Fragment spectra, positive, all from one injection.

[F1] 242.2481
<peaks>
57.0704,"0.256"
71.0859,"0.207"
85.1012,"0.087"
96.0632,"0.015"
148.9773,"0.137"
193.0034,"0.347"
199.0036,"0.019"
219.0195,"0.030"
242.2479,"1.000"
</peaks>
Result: Ion formula probably C15H32NO+. tR 7.5 min.
Assigned peaks: 57.0704 C4H9+ | 71.0859 C5H11+ | 85.1012 C6H13+ | 242.2479 C15H32NO+ precursor

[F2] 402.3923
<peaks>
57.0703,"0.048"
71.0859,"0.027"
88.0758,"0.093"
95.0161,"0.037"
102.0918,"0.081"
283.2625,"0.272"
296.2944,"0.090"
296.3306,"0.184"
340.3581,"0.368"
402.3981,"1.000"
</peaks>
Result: By mass alone: 102.0918 C5H12NO+, 88.0758 C4H10NO+, 71.0859 C5H11+, 57.0703 C4H9+. tR 7.5 min.

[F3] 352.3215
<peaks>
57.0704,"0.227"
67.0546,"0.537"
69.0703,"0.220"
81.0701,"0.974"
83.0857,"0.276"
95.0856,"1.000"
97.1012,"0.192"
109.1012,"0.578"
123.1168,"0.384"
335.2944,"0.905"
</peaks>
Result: Tentatively the lipid FA 22:3 (C22H38O2, [M+NH4]+). tR 7.5 min.
Assigned peaks: 57.0704 C4H9+ | 67.0546 C5H7+ | 69.0703 C5H9+ | 81.0701 C6H9+ | 83.0857 C6H11+ | 95.0856 C7H11+ | 97.1012 C7H13+ | 109.1012 C8H13+ | 123.1168 C9H15+ | 335.2944 C22H39O2+ (loss of NH3)

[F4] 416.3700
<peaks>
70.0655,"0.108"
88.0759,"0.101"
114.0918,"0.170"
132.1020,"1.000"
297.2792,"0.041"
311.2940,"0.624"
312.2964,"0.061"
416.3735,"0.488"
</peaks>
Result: By mass alone: 132.1020 C6H14NO2+, 114.0918 C6H12NO+, 88.0759 C4H10NO+, 70.0655 C4H8N+. tR 7.5 min.

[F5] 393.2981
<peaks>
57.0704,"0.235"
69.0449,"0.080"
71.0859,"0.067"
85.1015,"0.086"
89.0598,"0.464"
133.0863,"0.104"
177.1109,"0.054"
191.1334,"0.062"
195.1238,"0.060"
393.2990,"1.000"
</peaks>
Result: By mass alone: 133.0863 C6H13O3+, 89.0598 C4H9O2+, 85.1015 C6H13+, 71.0859 C5H11+, 69.0449 C3H5N2+, 57.0704 C4H9+. tR 7.5 min.

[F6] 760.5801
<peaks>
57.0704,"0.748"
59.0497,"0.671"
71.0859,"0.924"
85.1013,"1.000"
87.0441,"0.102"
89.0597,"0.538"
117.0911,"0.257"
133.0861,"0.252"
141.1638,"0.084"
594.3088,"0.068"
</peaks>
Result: C38H82NO13+; most likely C38H78O13 as [M+NH4]+. No structure assigned. tR 7.5 min.
Assigned peaks: 57.0704 C4H9+ | 59.0497 C3H7O+ | 71.0859 C5H11+ | 85.1013 C6H13+ | 87.0441 C4H7O2+ | 89.0597 C4H9O2+ | 117.0911 C6H13O2+ | 133.0861 C6H13O3+ | 141.1638 C10H21+
Possible structures for C38H78O13 [M+NH4]+ (probability): CCCCCCCCCCOCC(C)OCC(C)OCC(C)OCC(C)OCCOCCOCCOCCOCCOCCOCCOCCO (in silico), p=21% | not listed, p=79%

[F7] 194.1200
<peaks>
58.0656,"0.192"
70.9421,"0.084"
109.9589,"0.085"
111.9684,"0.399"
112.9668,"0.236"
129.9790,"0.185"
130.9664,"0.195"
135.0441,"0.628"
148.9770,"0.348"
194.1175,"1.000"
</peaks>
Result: C11H16NO2+; most likely C11H15NO2 as [M+H]+. No structure assigned. tR 7.5 min.

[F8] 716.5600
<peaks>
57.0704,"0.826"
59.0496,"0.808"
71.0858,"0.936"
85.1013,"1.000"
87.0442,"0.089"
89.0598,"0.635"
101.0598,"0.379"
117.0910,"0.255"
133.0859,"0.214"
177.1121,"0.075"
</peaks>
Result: By mass alone: 133.0859 C6H13O3+, 117.0910 C6H13O2+, 101.0598 C5H9O2+, 89.0598 C4H9O2+, 87.0442 C4H7O2+, 85.1013 C6H13+, 71.0858 C5H11+, 59.0496 C3H7O+, 57.0704 C4H9+. tR 7.6 min.

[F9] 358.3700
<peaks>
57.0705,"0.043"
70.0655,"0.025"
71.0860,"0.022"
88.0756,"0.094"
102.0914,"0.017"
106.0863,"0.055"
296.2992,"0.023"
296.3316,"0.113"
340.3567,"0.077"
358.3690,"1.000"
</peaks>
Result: By mass alone: 106.0863 C4H12NO2+, 102.0914 C5H12NO+, 88.0756 C4H10NO+, 71.0860 C5H11+, 70.0655 C4H8N+, 57.0705 C4H9+. tR 7.6 min.

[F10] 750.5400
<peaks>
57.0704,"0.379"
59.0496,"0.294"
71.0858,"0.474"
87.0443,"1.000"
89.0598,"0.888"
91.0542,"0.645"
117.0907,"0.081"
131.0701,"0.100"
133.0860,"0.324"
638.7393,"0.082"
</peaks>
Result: By mass alone: 133.0860 C6H13O3+, 131.0701 C6H11O3+, 117.0907 C6H13O2+, 91.0542 C7H7+, 89.0598 C4H9O2+, 87.0443 C4H7O2+, 71.0858 C5H11+, 59.0496 C3H7O+, 57.0704 C4H9+. tR 7.6 min.

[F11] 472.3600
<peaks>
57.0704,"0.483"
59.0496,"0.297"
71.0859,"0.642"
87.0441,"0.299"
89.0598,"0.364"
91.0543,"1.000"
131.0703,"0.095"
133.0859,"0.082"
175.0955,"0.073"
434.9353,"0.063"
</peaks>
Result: By mass alone: 133.0859 C6H13O3+, 131.0703 C6H11O3+, 91.0543 C7H7+, 89.0598 C4H9O2+, 87.0441 C4H7O2+, 71.0859 C5H11+, 59.0496 C3H7O+, 57.0704 C4H9+. Ranked ion formulas (unconfirmed): C24H51NNaO6+ (score 0.09, explains 78%). tR 7.6 min.

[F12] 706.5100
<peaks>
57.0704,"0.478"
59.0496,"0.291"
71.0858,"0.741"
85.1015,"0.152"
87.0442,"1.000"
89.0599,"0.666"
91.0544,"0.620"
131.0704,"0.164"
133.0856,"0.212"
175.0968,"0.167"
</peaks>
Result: Ranked ion formulas (unconfirmed): C37H72NO11+ (score 0.79, explains 87%). Assuming C37H72NO11+: fragment formulas: 175.0968 C8H15O4+, 131.0704 C6H11O3+, 91.0544 C7H7+, 87.0442 C4H7O2+, 85.1015 C6H13+, 71.0858 C5H11+, 59.0496 C3H7O+, 57.0704 C4H9+. tR 7.7 min.

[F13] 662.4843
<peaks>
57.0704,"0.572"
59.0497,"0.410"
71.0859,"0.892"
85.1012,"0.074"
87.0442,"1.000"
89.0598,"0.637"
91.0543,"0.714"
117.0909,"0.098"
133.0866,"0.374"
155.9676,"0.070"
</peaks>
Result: Ranked ion formulas (unconfirmed): C35H68NO10+ (score 0.65, explains 83%). Assuming C35H68NO10+: main product ions: 117.0909 C6H13O2+, 91.0543 C7H7+, 87.0442 C4H7O2+, 85.1012 C6H13+, 71.0859 C5H11+, 59.0497 C3H7O+, 57.0704 C4H9+. tR 7.7 min.

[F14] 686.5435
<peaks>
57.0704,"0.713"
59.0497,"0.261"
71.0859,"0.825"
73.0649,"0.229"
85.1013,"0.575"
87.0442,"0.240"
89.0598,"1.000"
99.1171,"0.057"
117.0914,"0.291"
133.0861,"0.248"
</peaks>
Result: [M+NH4]+ of C35H72O11; a weak lead is CCCCCCCCCCCCCCCOCCOCCOCCOCCOCCOCCOCCOCCOCCOCCO or something close to it. Class: Organooxygen compounds. tR 7.7 min.
Assigned peaks: 57.0704 C4H9+ | 59.0497 C3H7O+ | 71.0859 C5H11+ | 73.0649 C4H9O+ | 85.1013 C6H13+ | 87.0442 C4H7O2+ | 89.0598 C4H9O2+ | 99.1171 C7H15+ | 117.0914 C6H13O2+ | 133.0861 C6H13O3+
Possible structures for C35H72O11 [M+NH4]+ (probability): CCCCCCCCCCCCCCCOCCOCCOCCOCCOCCOCCOCCOCCOCCOCCO, p=40% | not listed, p=60%

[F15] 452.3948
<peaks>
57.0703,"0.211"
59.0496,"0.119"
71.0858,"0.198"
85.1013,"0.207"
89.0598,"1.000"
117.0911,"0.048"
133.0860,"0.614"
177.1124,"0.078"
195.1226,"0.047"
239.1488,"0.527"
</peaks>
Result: Likely CCCCCCCCCCCCCCOCCOCCOCCOCCOCCO or a close isomer (C24H50O6, [M+NH4]+). Class: Organooxygen compounds. tR 7.8 min.
Assigned peaks: 57.0703 C4H9+ | 59.0496 C3H7O+ | 71.0858 C5H11+ | 85.1013 C6H13+ | 117.0911 C6H13O2+ | 195.1226 C8H19O5+ | 239.1488 C10H23O6+
Possible structures for C24H50O6 [M+NH4]+ (probability): CCCCCCCCCCCCCCOCCOCCOCCOCCOCCO, p=73% | not listed, p=27%

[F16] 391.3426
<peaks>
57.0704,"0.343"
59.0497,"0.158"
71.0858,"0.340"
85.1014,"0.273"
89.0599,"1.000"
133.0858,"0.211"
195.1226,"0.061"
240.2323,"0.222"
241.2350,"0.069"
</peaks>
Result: [M+H]+ of C22H46O5; a weak lead is 2-[2-[2-(2-tetradecoxyethoxy)ethoxy]ethoxy]ethanol, CCCCCCCCCCCCCCOCCOCCOCCOCCO or something close to it. Class: Organooxygen compounds. tR 7.8 min.
Assigned peaks: 57.0704 C4H9+ | 59.0497 C3H7O+ | 71.0858 C5H11+ | 85.1014 C6H13+ | 195.1226 C8H19O5+
Possible structures for C22H46O5 [M+H]+ (probability): 2-[2-[2-(2-tetradecoxyethoxy)ethoxy]ethoxy]ethanol, CCCCCCCCCCCCCCOCCOCCOCCOCCO, p=63% | not listed, p=37%

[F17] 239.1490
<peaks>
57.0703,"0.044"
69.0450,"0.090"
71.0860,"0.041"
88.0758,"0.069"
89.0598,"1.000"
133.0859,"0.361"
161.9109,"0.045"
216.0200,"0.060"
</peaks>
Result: Likely pentaethylene glycol, OCCOCCOCCOCCOCCO or a close isomer (C10H22O6, [M+H]+). Class: Organooxygen compounds. tR 7.8 min.
Assigned peaks: 57.0703 C4H9+ | 71.0860 C5H11+ | 89.0598 C4H9O2+ | 133.0859 C6H13O3+
Possible structures for C10H22O6 [M+H]+ (probability): pentaethylene glycol, OCCOCCOCCOCCOCCO, p=44% | not listed, p=56%

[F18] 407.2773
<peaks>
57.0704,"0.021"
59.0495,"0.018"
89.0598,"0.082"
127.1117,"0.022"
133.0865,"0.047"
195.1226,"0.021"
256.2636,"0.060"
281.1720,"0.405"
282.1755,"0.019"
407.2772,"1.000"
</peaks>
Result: By mass alone: 133.0865 C6H13O3+, 127.1117 C8H15O+, 89.0598 C4H9O2+, 57.0704 C4H9+. tR 7.8 min.

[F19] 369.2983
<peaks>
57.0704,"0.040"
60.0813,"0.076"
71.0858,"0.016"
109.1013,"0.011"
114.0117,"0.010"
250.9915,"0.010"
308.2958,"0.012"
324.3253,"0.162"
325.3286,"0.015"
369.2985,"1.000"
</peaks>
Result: By mass alone: 109.1013 C8H13+, 71.0858 C5H11+, 60.0813 C3H10N+, 57.0704 C4H9+. tR 7.8 min.

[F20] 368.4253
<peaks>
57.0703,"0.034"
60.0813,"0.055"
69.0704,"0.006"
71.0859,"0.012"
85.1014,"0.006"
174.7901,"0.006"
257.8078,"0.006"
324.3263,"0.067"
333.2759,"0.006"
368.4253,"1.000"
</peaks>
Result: Ion formula probably C25H54N+. tR 7.8 min.
Assigned peaks: 57.0703 C4H9+ | 60.0813 C3H10N+ | 69.0704 C5H9+ | 71.0859 C5H11+ | 85.1014 C6H13+ | 368.4253 C25H54N+ precursor
Possible structures for C25H54N [M]+ (probability): docosyl(trimethyl)azanium, CCCCCCCCCCCCCCCCCCCCCC[N+](C)(C)C, p=51% | not listed, p=49%

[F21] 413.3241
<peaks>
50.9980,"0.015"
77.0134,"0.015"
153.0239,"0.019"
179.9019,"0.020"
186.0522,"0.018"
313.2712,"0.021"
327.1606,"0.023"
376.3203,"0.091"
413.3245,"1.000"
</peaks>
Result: Composition C22H46NaO5+; not identified further. Another ion of the same compound would help confirm this. tR 7.8 min.

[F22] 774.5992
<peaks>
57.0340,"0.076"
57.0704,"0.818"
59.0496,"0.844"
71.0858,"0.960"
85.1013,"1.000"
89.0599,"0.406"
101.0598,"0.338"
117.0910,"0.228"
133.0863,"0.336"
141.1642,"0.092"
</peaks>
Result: By mass alone: 141.1642 C10H21+, 133.0863 C6H13O3+, 117.0910 C6H13O2+, 101.0598 C5H9O2+, 89.0599 C4H9O2+, 85.1013 C6H13+, 71.0858 C5H11+, 59.0496 C3H7O+, 57.0704 C4H9+, 57.0340 C3H5O+. tR 7.9 min.

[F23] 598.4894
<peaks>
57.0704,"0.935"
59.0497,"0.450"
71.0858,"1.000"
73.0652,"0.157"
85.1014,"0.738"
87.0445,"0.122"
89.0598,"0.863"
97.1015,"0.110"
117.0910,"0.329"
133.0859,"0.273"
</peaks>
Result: [M+NH4]+ of C31H64O9; a weak lead is CCCCCCCCCCCCCCCOCCOCCOCCOCCOCCOCCOCCOCCO or something close to it. Class: Organooxygen compounds. tR 7.9 min.
Assigned peaks: 57.0704 C4H9+ | 59.0497 C3H7O+ | 71.0858 C5H11+ | 73.0652 C4H9O+ | 85.1014 C6H13+ | 87.0445 C4H7O2+ | 97.1015 C7H13+ | 117.0910 C6H13O2+
Possible structures for C31H64O9 [M+NH4]+ (probability): CCCCCCCCCCCCCCCOCCOCCOCCOCCOCCOCCOCCOCCO, p=62% | not listed, p=38%

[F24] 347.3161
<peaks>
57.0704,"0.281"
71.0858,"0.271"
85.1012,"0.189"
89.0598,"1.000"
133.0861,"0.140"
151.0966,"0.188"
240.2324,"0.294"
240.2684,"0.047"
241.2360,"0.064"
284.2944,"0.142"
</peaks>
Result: [M+H]+ of C20H42O4; a weak lead is 2-[2-(2-tetradecoxyethoxy)ethoxy]ethanol, CCCCCCCCCCCCCCOCCOCCOCCO or something close to it. Class: Organooxygen compounds. tR 7.9 min.
Assigned peaks: 57.0704 C4H9+ | 71.0858 C5H11+ | 85.1012 C6H13+ | 151.0966 C6H15O4+
Possible structures for C20H42O4 [M+H]+ (probability): 2-[2-(2-tetradecoxyethoxy)ethoxy]ethanol, CCCCCCCCCCCCCCOCCOCCOCCO, p=69% | not listed, p=31%

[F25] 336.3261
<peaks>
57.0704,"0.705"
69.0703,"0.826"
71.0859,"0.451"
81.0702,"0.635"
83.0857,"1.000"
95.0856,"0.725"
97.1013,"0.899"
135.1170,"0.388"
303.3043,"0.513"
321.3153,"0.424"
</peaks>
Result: Tentatively the lipid FA 22:2 amide (C22H41NO, [M+H]+). tR 7.9 min.
Assigned peaks: 57.0704 C4H9+ | 69.0703 C5H9+ | 71.0859 C5H11+ | 81.0702 C6H9+ | 83.0857 C6H11+ | 95.0856 C7H11+ | 97.1013 C7H13+ | 135.1170 C10H15+

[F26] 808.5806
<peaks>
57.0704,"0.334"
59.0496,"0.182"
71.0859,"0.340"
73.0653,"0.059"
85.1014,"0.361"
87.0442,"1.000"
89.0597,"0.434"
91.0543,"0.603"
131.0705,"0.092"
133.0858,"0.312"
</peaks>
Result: C42H82NO13+; most likely C42H78O13 as [M+NH4]+. No structure assigned. tR 7.9 min.
Assigned peaks: 57.0704 C4H9+ | 59.0496 C3H7O+ | 71.0859 C5H11+ | 73.0653 C4H9O+ | 85.1014 C6H13+ | 87.0442 C4H7O2+ | 89.0597 C4H9O2+ | 91.0543 C7H7+ | 131.0705 C6H11O3+ | 133.0858 C6H13O3+
Possible structures for C42H78O13 [M+NH4]+ (probability): CCCCCCCCCCCCc1ccc(OCCOCCOCCOCCOCCOCCOCCOCCOCCOCCOCCOCCO)cc1 (in silico), p=15% | CC(C)CCCCC(CC(C)C)c1ccc(OCCOCCOCCOCCOCCOCCOCCOCCOCCOCCOCCOCCO)cc1, p=8% | not listed, p=77%

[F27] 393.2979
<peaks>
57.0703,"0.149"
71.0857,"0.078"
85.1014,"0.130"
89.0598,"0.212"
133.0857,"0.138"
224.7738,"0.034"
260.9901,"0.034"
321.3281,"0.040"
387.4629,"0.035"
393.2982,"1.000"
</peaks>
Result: By mass alone: 133.0857 C6H13O3+, 89.0598 C4H9O2+, 85.1014 C6H13+, 71.0857 C5H11+, 57.0703 C4H9+. tR 7.9 min.

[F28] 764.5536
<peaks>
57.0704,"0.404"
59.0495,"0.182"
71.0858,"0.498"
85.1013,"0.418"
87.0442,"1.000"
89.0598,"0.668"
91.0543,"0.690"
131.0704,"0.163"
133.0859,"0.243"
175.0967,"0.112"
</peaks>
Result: By mass alone: 133.0859 C6H13O3+, 131.0704 C6H11O3+, 91.0543 C7H7+, 89.0598 C4H9O2+, 87.0442 C4H7O2+, 85.1013 C6H13+, 71.0858 C5H11+, 59.0495 C3H7O+, 57.0704 C4H9+. tR 7.9 min.

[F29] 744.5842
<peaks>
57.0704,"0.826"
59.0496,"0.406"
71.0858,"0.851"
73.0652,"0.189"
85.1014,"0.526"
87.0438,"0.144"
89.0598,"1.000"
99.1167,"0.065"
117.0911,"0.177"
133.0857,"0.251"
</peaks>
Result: C38H82NO12+; most likely C38H78O12 as [M+NH4]+. No structure assigned. Class: Organooxygen compounds. tR 8.0 min.
Assigned peaks: 57.0704 C4H9+ | 59.0496 C3H7O+ | 71.0858 C5H11+ | 73.0652 C4H9O+ | 85.1014 C6H13+ | 87.0438 C4H7O2+ | 89.0598 C4H9O2+ | 99.1167 C7H15+ | 117.0911 C6H13O2+ | 133.0857 C6H13O3+
Possible structures for C38H78O12 [M+NH4]+ (probability): CCCCCCCCCCCCOCC(C)OCC(C)OCC(C)OCC(C)OCCOCCOCCOCCOCCOCCOCCO (in silico), p=15% | not listed, p=85%

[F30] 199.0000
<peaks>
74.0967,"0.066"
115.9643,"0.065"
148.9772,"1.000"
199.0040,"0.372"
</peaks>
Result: Reads as inorganic or metal-containing ion. tR 8.0 min.

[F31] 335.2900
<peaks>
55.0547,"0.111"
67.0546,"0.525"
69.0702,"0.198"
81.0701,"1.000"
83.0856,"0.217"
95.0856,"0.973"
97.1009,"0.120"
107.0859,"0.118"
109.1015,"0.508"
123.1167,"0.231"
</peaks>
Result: By mass alone: 123.1167 C9H15+, 109.1015 C8H13+, 107.0859 C8H11+, 97.1009 C7H13+, 95.0856 C7H11+, 83.0856 C6H11+, 81.0701 C6H9+, 69.0702 C5H9+, 67.0546 C5H7+, 55.0547 C4H7+. Ranked ion formulas (unconfirmed): C17H39N2O4+ (score 0.37, explains 92%). tR 8.0 min.

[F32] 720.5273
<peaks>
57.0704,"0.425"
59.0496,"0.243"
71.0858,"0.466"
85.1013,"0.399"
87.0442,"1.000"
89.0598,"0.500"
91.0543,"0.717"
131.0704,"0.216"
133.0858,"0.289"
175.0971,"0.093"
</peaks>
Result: By mass alone: 133.0858 C6H13O3+, 131.0704 C6H11O3+, 91.0543 C7H7+, 89.0598 C4H9O2+, 87.0442 C4H7O2+, 85.1013 C6H13+, 71.0858 C5H11+, 59.0496 C3H7O+, 57.0704 C4H9+. Ranked ion formulas (unconfirmed): C38H74NO11+ (score 0.09, explains 88%). tR 8.0 min.

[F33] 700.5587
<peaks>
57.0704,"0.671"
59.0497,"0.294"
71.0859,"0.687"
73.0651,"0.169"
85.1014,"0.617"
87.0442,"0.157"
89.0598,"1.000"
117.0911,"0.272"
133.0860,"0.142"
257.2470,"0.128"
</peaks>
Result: C36H78NO11+; most likely C36H74O11 as [M+NH4]+. No structure assigned. Class: Organooxygen compounds. tR 8.0 min.
Assigned peaks: 57.0704 C4H9+ | 59.0497 C3H7O+ | 71.0859 C5H11+ | 73.0651 C4H9O+ | 85.1014 C6H13+ | 87.0442 C4H7O2+ | 89.0598 C4H9O2+ | 117.0911 C6H13O2+ | 133.0860 C6H13O3+ | 257.2470 C16H33O2+
Possible structures for C36H74O11 [M+NH4]+ (probability): CCCCCCCCCCCCOCC(C)OCC(C)OCC(C)OCC(C)OCCOCCOCCOCCOCCOCCO, p=30% | not listed, p=70%

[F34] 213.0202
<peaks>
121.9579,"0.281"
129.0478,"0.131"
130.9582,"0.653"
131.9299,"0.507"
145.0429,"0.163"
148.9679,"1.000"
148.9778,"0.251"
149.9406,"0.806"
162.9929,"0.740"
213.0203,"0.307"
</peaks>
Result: Reads as inorganic or metal-containing ion. tR 8.0 min.

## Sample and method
Acquired on: Q Exactive
Sample: run type: standard; method: C18 reverse phase, positive mode, Q Exactive; material: standard mix
Study: CMI - SEED - Cecum Metabolomics
MassIVE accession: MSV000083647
